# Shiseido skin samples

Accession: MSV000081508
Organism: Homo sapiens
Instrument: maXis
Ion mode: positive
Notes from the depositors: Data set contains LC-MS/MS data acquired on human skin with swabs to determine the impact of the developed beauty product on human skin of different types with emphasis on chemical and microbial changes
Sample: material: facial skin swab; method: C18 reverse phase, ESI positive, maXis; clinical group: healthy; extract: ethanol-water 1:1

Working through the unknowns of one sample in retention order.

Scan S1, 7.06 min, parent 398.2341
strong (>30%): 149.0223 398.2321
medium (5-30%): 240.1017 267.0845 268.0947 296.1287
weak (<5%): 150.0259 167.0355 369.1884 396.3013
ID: Tentatively Diethylamino hydroxybenzoyl hexyl benzoate, CCCCCCOC(=O)c1ccccc1C(=O)c1ccc(N(CC)CC)cc1O (C24H31NO4, [M+H]+). Class: Benzene and substituted derivatives. Estimated probability 0.58.
Peaks:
  m/z 398.2321 C24H32NO4+ (precursor)
  m/z 296.1287 C18H18NO3+
  m/z 268.0947 C16H14NO3+
  m/z 240.1017 C15H14NO2+
  m/z 167.0355 C8H7O4+
  m/z 149.0223 C8H5O3+
Candidates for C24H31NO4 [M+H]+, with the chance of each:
  Diethylamino hydroxybenzoyl hexyl benzoate, CCCCCCOC(=O)c1ccccc1C(=O)c1ccc(N(CC)CC)cc1O 58%
  hexyl 2-[3-(diethylamino)-2-hydroxybenzoyl]benzoate, CCCCCCOC(=O)c1ccccc1C(=O)c1cccc(N(CC)CC)c1O 7%
  hexyl 2-[2-(diethylamino)-4-hydroxybenzoyl]benzoate, CCCCCCOC(=O)c1ccccc1C(=O)c1ccc(O)cc1N(CC)CC 5%
  hexyl 2-[5-(diethylamino)-2-hydroxybenzoyl]benzoate, CCCCCCOC(=O)c1ccccc1C(=O)c1cc(N(CC)CC)ccc1O 4%
  other 26%

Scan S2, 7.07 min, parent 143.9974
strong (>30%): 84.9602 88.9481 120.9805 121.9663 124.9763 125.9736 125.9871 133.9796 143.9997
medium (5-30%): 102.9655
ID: Reads as inorganic or metal-containing ion. Estimated probability 0.80.

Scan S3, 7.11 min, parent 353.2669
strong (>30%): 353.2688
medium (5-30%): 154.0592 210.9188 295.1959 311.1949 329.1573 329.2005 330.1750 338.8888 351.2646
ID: Composition C19H38NaO4+; not identified further. This ion alone may not settle the call. Some main peaks are unassigned, so the spectrum may be mixed.

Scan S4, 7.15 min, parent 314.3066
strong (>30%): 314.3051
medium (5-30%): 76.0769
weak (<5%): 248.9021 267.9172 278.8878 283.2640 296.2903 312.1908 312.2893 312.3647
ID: Tentatively R-Palmitoyl-(2-methyl) Ethanolamide, CCCCCCCCCCCCCCCC(=O)NCC(C)O or a related isomer (C19H39NO2, [M+H]+). Estimated probability 0.57.
Peaks:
  m/z 314.3051 C19H40NO2+ (precursor)
  m/z 283.2640 C18H35O2+ (CH5N lost)
  m/z 76.0769 C3H10NO+
Candidates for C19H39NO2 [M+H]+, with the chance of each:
  R-Palmitoyl-(2-methyl) Ethanolamide, CCCCCCCCCCCCCCCC(=O)NCC(C)O 57%
  N-(3-hydroxypropyl)hexadecanamide, CCCCCCCCCCCCCCCC(=O)NCCCO 3%
  other 40%

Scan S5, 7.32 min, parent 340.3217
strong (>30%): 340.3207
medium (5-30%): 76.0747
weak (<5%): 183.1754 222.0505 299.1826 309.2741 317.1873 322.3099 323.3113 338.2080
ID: Ion formula probably C21H42NO2+.

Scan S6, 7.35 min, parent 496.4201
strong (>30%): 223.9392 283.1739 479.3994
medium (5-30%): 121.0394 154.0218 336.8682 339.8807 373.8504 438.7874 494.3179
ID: Composition C26H58NO7+; not identified further. This scan alone may not settle the call. Some main peaks are unassigned, so the spectrum may be mixed.

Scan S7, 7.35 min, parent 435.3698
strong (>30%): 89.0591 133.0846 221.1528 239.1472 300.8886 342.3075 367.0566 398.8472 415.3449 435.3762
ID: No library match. No formula scored well.

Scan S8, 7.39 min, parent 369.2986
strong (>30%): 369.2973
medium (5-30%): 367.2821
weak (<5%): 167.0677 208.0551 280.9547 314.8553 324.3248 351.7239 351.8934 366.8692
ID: Ion formula probably C22H41O4+. This scan alone may not settle the call.

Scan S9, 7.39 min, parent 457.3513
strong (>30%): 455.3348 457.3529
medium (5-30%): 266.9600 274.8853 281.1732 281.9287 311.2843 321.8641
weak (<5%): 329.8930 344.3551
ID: Ion formula probably C26H49O6+. This scan alone may not settle the call.

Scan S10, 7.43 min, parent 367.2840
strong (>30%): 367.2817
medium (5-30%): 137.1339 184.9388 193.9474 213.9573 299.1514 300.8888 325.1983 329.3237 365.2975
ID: Composition C20H40NaO4+; not identified further. This ion alone may not settle the call.

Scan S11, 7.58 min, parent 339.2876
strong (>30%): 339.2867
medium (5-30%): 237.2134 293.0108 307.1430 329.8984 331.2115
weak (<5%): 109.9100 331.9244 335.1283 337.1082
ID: Ion formula probably C19H40NaO3+. This ion alone may not settle the call.

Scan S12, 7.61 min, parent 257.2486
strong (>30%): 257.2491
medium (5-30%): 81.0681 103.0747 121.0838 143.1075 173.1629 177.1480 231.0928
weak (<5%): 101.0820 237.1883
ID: C16H33O2+; most likely C16H32O2 as [M+H]+. No structure assigned.

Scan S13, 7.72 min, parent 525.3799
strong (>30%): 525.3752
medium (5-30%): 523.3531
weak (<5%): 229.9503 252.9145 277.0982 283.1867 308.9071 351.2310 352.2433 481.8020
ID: Ion formula probably C28H54NaO7+. This scan alone may not settle the call.

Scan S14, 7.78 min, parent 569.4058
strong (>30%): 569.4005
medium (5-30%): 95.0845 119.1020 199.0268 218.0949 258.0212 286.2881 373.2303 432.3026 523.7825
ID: Ion formula probably C30H58NaO8+. This ion alone may not settle the call.

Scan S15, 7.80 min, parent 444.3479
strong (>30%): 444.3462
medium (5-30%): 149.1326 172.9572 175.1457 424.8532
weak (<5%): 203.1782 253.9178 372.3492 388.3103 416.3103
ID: Ion formula probably C28H46NO3+. This scan alone may not settle the call.

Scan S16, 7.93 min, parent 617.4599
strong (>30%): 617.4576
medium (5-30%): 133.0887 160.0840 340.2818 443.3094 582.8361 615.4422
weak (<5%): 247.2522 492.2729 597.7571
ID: Ion formula probably C32H66NaO9+. This ion alone may not settle the call.

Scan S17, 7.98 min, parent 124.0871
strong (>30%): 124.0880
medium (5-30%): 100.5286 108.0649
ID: Composition C6H10N3+; not identified further. This scan alone may not settle the call.

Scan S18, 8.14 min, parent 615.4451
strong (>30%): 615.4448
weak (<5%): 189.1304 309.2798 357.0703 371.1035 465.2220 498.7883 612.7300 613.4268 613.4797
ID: Composition C32H64NaO9+; not identified further. This ion alone may not settle the call.

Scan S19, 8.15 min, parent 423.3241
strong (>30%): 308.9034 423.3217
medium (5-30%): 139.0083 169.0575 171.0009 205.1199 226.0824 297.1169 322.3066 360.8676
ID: Ion formula probably C27H44NaO2+. This ion alone may not settle the call. Some main peaks are unassigned, so the spectrum may be mixed.

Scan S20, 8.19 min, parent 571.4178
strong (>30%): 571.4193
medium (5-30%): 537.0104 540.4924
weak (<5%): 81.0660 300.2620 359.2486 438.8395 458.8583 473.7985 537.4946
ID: Composition C30H60NaO8+; not identified further. This ion alone may not settle the call.

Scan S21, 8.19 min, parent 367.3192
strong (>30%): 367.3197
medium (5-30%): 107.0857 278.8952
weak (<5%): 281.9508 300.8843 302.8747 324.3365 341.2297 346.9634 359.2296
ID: Composition C21H44NaO3+; not identified further. This ion alone may not settle the call.

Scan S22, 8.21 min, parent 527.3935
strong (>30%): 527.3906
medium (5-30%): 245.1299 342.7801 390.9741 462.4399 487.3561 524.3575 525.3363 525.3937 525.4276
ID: Composition C28H56NaO7+; not identified further. This ion alone may not settle the call.

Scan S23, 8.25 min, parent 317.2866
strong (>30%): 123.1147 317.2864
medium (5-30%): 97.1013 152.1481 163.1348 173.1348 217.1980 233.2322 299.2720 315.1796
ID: Ion formula probably C22H37O+. This scan alone may not settle the call.

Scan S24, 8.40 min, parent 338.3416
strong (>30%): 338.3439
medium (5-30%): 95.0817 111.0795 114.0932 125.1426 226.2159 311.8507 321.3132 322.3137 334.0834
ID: Ion formula probably C22H44NO+.

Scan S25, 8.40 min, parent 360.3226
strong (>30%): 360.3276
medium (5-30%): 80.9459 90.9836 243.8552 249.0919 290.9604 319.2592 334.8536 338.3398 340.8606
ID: Ion formula probably C22H43NNaO+. This ion alone may not settle the call. Some main peaks are unassigned, so the spectrum may be mixed.

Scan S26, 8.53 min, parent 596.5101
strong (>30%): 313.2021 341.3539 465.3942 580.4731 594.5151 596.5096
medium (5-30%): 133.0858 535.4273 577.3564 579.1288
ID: Composition C32H70NO8+; not identified further. This scan alone may not settle the call.

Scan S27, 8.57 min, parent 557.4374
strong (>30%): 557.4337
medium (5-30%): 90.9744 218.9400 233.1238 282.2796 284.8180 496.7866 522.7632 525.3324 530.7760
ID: Ion formula probably C30H62NaO7+. This ion alone may not settle the call.

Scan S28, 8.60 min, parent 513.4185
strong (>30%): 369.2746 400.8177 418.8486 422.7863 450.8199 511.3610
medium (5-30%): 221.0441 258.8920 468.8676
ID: Ion formula probably C28H58NaO6+. This ion alone may not settle the call.

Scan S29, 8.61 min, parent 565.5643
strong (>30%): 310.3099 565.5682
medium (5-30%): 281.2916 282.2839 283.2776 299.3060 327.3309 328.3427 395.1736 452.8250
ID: Ion formula probably C36H73N2O2+. Estimated probability 0.58.
Peaks:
  m/z 565.5682 C36H73N2O2+ (precursor)
  m/z 310.3099 C20H40NO+
  m/z 299.3060 C18H39N2O+
  m/z 283.2776 C17H35N2O+
Candidates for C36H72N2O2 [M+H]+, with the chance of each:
  N-[2-(hexadecanoylamino)ethyl]octadecanamide, CCCCCCCCCCCCCCCCCC(=O)NCCNC(=O)CCCCCCCCCCCCCCC 31%
  N-[4-(hexadecanoylamino)butyl]hexadecanamide, CCCCCCCCCCCCCCCC(=O)NCCCCNC(=O)CCCCCCCCCCCCCCC 10%
  other 59%

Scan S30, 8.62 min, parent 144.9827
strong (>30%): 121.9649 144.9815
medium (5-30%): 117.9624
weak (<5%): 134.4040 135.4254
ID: Composition C5H2N2NaS+; not identified further. This scan alone may not settle the call. Some main peaks are unassigned, so the spectrum may be mixed.
